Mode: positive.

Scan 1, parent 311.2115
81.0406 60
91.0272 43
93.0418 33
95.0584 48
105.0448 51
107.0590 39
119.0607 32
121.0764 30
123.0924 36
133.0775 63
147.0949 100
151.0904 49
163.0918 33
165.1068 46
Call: By mass alone: 123.0924 C7H11N2+, 121.0764 C7H9N2+, 119.0607 C7H7N2+, 105.0448 C6H5N2+. RT = 4.4 min

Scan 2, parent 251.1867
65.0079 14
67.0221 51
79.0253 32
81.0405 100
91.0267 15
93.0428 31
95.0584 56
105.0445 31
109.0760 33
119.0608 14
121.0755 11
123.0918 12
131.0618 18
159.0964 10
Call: By mass alone: 123.0918 C7H11N2+, 121.0755 C7H9N2+, 119.0608 C7H7N2+, 109.0760 C6H9N2+, 105.0445 C6H5N2+. RT = 4.6 min

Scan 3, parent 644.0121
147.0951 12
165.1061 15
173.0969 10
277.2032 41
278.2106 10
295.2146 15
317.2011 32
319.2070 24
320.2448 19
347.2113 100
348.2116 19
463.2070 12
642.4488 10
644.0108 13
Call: No annotation. RT = 4.9 min

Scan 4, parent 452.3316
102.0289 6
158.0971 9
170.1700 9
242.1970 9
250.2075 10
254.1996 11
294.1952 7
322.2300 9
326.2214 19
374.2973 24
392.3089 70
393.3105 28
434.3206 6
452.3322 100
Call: Losses from the precursor: C2H4O2 to 392.3089. By mass alone: 158.0971 C11H12N+. RT = 5.3 min

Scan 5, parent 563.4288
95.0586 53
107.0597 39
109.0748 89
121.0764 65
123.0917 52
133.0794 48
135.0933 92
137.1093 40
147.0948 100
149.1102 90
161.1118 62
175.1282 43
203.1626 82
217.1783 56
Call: Tentative composition C34H59O6+. This ion alone may not settle the call. Much of the strong signal is not assigned to this ion. RT = 6.4 min

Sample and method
Organism or sample type: Bjerkandera adusta
Instrument: impact HD
This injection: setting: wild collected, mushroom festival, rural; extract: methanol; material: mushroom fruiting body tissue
Project: Mount Pisgah Mushrooms 2019 Samples
